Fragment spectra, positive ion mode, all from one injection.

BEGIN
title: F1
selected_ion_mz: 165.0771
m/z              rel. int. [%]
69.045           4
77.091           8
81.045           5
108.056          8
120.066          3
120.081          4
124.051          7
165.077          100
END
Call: The ion is C7H9N4O+. It comes off at 1152 s. CE 53.
Peak formulas, by exact mass: 69.045 C3H5N2+ | 81.045 C4H5N2+ | 108.056 C5H6N3+ | 124.051 C5H6N3O+ | 165.077 C7H9N4O+ precursor

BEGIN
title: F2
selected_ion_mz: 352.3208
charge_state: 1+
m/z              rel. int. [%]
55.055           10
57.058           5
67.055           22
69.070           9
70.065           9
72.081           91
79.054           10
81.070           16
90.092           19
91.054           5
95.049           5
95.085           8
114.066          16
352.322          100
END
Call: Tentatively 2-(dimethylamino)ethyl (9Z,12Z)-octadeca-9,12-dienoate, CCCCCC=CCC=CCCCCCCCC(=O)OCCN(C)C or a related isomer (C22H41NO2, [M+H]+). Class: Fatty Acyls. It comes off at 1150 s. CE 53.
Peak formulas, by exact mass: 55.055 C4H7+ | 67.055 C5H7+ | 69.070 C5H9+ | 70.065 C4H8N+ | 72.081 C4H10N+ | 79.054 C6H7+ | 81.070 C6H9+ | 90.092 C4H12NO+ | 91.054 C7H7+ | 95.049 C6H7O+ | 95.085 C7H11+ | 352.322 C22H42NO2+ precursor
Chance of each structure for C22H41NO2 [M+H]+: 2-(dimethylamino)ethyl (9Z,12Z)-octadeca-9,12-dienoate, CCCCCC=CCC=CCCCCCCCC(=O)OCCN(C)C 56% | N-(1-hydroxybutan-2-yl)octadeca-9,12-dienamide, CCCCCC=CCC=CCCCCCCCC(=O)NC(CC)CO 5% | something else 39%

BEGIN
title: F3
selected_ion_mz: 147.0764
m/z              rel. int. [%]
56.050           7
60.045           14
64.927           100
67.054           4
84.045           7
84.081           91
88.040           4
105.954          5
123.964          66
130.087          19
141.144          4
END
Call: The ion is C5H11N2O3+. Some main peaks are unassigned, so the spectrum may be mixed. The spectrum may be mixed. It comes off at 1143 s. CE 53.

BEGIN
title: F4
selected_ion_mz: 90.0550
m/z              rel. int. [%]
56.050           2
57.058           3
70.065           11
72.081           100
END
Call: The ion is C3H8NO2+. Some main peaks are unassigned, so the spectrum may be mixed. It comes off at 1146 s. CE 53.

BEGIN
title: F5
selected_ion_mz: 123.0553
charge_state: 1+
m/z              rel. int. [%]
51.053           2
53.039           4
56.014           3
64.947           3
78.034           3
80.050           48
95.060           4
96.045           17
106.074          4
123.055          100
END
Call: Tentatively Nicotinamide, NC(=O)c1cccnc1 (C6H6N2O, [M+H]+). It comes off at 1149 s. CE 53.
Peak formulas, by exact mass: 53.039 C4H5+ | 56.014 C2H2NO+ | 78.034 C5H4N+ | 80.050 C5H6N+ | 95.060 C5H7N2+ | 96.045 C5H6NO+ | 123.055 C6H7N2O+ precursor
Chance of each structure for C6H6N2O [M+H]+: Nicotinamide, NC(=O)c1cccnc1 63% | something else 37%

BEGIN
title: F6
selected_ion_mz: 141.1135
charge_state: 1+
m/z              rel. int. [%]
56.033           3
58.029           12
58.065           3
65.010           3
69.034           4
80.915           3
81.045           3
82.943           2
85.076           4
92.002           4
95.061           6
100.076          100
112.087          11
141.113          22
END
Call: The ion is C6H13N4+. Some main peaks are unassigned, so the spectrum may be mixed. It comes off at 1152 s. CE 53.

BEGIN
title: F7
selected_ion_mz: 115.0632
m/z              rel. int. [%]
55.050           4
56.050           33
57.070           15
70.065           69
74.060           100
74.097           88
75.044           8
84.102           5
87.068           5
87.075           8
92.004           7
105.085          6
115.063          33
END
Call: By mass alone: 75.044 C3H7O2+, 74.060 C3H8NO+, 70.065 C4H8N+, 57.070 C4H9+, 56.050 C3H6N+. Commonly read as 70.065 (proline immonium), though other structures fit. The spectrum may be mixed. It comes off at 1140 s. CE 53.

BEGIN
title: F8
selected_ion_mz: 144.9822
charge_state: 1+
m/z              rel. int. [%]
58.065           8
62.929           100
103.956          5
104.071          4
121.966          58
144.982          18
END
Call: Reads as inorganic or metal-containing ion. It comes off at 1152 s. CE 53.

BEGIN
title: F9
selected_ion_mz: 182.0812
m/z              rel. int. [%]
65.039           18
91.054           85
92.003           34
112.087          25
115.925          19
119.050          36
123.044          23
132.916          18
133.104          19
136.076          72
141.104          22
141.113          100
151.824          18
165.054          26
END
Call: The ion is C9H12NO3+. A better scan would help confirm this. It comes off at 1140 s. CE 53.

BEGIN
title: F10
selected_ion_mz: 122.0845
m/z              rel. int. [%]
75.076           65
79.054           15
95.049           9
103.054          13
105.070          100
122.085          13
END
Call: By mass alone: 79.054 C6H7+. The spectrum may be mixed. It comes off at 1150 s. CE 53.

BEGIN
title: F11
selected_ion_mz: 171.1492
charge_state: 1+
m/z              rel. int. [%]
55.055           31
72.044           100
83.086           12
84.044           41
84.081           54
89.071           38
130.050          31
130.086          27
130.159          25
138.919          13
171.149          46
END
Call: Tentatively 3-Cyclohexyl-1,1-dimethylurea, CN(C)C(=O)NC1CCCCC1 (C9H18N2O, [M+H]+). It comes off at 1156 s. CE 53.
Peak formulas, by exact mass: 55.055 C4H7+ | 72.044 C3H6NO+ | 83.086 C6H11+ | 84.044 C4H6NO+ | 84.081 C5H10N+ | 89.071 C3H9N2O+ | 171.149 C9H19N2O+ precursor
Chance of each structure for C9H18N2O [M+H]+: 3-Cyclohexyl-1,1-dimethylurea, CN(C)C(=O)NC1CCCCC1 61% | N,N,4,4,6-pentamethyl-5,6-dihydro-1,3-oxazin-2-amine, CC1CC(C)(C)N=C(N(C)C)O1 10% | something else 29%

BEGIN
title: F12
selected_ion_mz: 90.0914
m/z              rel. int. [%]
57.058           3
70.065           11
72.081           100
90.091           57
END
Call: [M+H]+ of C4H11NO, probably Dimethylethanolamine, CN(C)CCO. Class: Organonitrogen compounds. It comes off at 1139 s. CE 53.
Peak formulas, by exact mass: 72.081 C4H10N+ | 90.091 C4H12NO+ precursor
Chance of each structure for C4H11NO [M+H]+: Dimethylethanolamine, CN(C)CCO 77% | something else 23%

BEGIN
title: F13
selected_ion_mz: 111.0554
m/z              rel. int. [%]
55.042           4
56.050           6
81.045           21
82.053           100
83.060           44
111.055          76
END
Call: [M+H]+ of C5H6N2O, probably Imidazole-4-acetaldehyde, O=CCc1c[nH]cn1. Class: Azoles. It comes off at 1153 s. CE 53.
Peak formulas, by exact mass: 56.050 C3H6N+ | 81.045 C4H5N2+ | 83.060 C4H7N2+ | 111.055 C5H7N2O+ precursor
Chance of each structure for C5H6N2O [M+H]+: Imidazole-4-acetaldehyde, O=CCc1c[nH]cn1 82% | something else 18%

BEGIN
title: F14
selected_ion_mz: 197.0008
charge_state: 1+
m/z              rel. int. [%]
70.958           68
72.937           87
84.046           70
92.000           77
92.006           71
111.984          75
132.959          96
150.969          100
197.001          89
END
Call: Reads as inorganic or metal-containing ion. It comes off at 1140 s. CE 53.

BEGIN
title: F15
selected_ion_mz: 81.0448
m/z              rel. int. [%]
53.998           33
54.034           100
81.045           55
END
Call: Ion formula probably C4H5N2+. Possibly formed in the source. It comes off at 1155 s. CE 53.
Peak formulas, by exact mass: 54.034 C3H4N+ | 81.045 C4H5N2+ precursor

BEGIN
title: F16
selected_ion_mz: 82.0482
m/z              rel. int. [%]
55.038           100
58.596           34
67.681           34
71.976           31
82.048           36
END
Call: The ion is C4H5N2+. What was isolated is the M+1 isotope of that ion. It comes off at 1149 s. CE 53.

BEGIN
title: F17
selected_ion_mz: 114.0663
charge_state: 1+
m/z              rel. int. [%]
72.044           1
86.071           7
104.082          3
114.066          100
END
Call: [M+H]+ of C4H7N3O, probably Creatinine, CN1CC(=O)NC1=N. It comes off at 1155 s. CE 53.
Peak formulas, by exact mass: 72.044 C3H6NO+ | 86.071 C3H8N3+ | 114.066 C4H8N3O+ precursor
Chance of each structure: Creatinine, CN1CC(=O)NC1=N as [M+H]+ 71% | Creatine, CN(CC(=O)O)C(=N)N as [M+H-H2O]+ 5% | something else 24%

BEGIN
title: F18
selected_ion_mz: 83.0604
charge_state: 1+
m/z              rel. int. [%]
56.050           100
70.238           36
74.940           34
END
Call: C4H7N2+; most likely C4H6N2 as [M+H]+. No structure assigned. A better scan would help confirm this. It comes off at 1159 s. CE 53.
Peak formulas, by exact mass: 56.050 C3H6N+
Chance of each structure for C4H6N2 [M+H]+: Fomepizole, Cc1cn[nH]c1 19% | 1-Methylimidazole, Cn1ccnc1 5% | something else 76%

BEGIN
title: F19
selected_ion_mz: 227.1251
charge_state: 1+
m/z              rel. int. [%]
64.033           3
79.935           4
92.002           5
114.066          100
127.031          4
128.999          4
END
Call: The ion is C8H15N6O2+. A better scan would help confirm this. It comes off at 1159 s. CE 53.
Peak formulas, by exact mass: 114.066 C4H8N3O+

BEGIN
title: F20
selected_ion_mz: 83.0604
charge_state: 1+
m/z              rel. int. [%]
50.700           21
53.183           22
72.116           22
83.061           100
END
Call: The ion is C4H7N2+. A better scan would help confirm this. It comes off at 1159 s. CE 53.

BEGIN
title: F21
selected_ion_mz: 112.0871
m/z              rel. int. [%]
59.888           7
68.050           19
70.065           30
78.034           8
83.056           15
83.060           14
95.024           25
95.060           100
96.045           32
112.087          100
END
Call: [M+H]+ of C5H9N3; probably Histamine, NCCc1c[nH]cn1 or a near isomer. Class: Organonitrogen compounds. It comes off at 1146 s. CE 53.
Peak formulas, by exact mass: 68.050 C4H6N+ | 70.065 C4H8N+ | 83.060 C4H7N2+ | 95.060 C5H7N2+ | 112.087 C5H10N3+ precursor
Chance of each structure for C5H9N3 [M+H]+: Histamine, NCCc1c[nH]cn1 44% | something else 56%

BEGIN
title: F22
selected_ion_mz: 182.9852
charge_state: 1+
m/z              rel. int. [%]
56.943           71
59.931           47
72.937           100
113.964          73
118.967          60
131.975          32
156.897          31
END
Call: Reads as inorganic or metal-containing ion. It comes off at 1139 s. CE 53.

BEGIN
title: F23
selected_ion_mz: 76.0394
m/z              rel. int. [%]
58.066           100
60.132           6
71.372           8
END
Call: The ion is C2H6NO2+. A better scan would help confirm this. Some main peaks are unassigned, so the spectrum may be mixed. It comes off at 1159 s. CE 53.

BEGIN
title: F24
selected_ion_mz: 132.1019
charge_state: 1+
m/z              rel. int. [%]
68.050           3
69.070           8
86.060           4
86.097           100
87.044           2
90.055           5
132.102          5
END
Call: Tentatively Isoleucine, CCC(C)C(N)C(=O)O or a related isomer (C6H13NO2, [M+H]+). Class: Carboxylic acids and derivatives. It comes off at 1142 s. CE 53.
Peak formulas, by exact mass: 69.070 C5H9+ | 86.097 C5H12N+ | 90.055 C3H8NO2+ | 132.102 C6H14NO2+ precursor
Chance of each structure for C6H13NO2 [M+H]+: Isoleucine, CCC(C)C(N)C(=O)O 34% | Leucine, CC(C)CC(N)C(=O)O 9% | Norleucine, CCCCC(N)C(=O)O 3% | something else 54%

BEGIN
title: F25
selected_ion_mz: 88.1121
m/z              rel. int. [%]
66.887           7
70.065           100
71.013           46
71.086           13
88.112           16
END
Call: The ion is C5H14N+. The spectrum may be mixed. It comes off at 1146 s. CE 53.

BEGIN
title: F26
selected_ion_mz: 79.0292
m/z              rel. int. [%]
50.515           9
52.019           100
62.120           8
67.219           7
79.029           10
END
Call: C4H3N2+; most likely C4H2N2 as [M+H]+. No structure assigned. A better scan would help confirm this. It comes off at 1150 s. CE 53.
Peak formulas, by exact mass: 52.019 C3H2N+ | 79.029 C4H3N2+ precursor
Chance of each structure for C4H2N2 [M+H]+: fumaronitrile, N#CC=CC#N 33% | something else 67%

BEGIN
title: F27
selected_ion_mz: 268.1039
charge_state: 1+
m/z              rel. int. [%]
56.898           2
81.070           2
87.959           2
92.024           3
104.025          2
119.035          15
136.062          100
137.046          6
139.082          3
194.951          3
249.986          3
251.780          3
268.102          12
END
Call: [M+H]+ of C10H13N5O4, probably Adenosine, Nc1ncnc2c1ncn2C1OC(CO)C(O)C1O. Class: Purine nucleosides. It comes off at 1146 s. CE 53.
Peak formulas, by exact mass: 119.035 C5H3N4+ | 136.062 C5H6N5+ protonated adenine | 137.046 C5H5N4O+ | 268.102 C10H14N5O4+ precursor
Chance of each structure for C10H13N5O4 [M+H]+: Adenosine, Nc1ncnc2c1ncn2C1OC(CO)C(O)C1O 83% | something else 17%

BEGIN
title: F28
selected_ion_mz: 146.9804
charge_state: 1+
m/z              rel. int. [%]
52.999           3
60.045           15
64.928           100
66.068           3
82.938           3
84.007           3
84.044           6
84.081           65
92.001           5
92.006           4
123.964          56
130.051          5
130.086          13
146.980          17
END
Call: Reads as inorganic or metal-containing ion. The spectrum may be mixed. It comes off at 1159 s. CE 53.

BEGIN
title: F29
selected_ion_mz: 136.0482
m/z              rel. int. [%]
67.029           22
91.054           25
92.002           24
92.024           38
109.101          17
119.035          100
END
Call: The ion is C4H7N3NaO+. This ion alone may not settle the call. The spectrum may be mixed. It comes off at 1156 s. CE 53.

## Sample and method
Source: Mus musculus
Acquired on: Thermo Q Exactive Orbitrap
Material: duodenum intestinal content
Treatment: intracerebroventricular leptin
Time: 4 h after injection
Dose: 3 µg per mouse
Sample metadata: sample source: Intestinal content; treatment group: Leptin
Dataset: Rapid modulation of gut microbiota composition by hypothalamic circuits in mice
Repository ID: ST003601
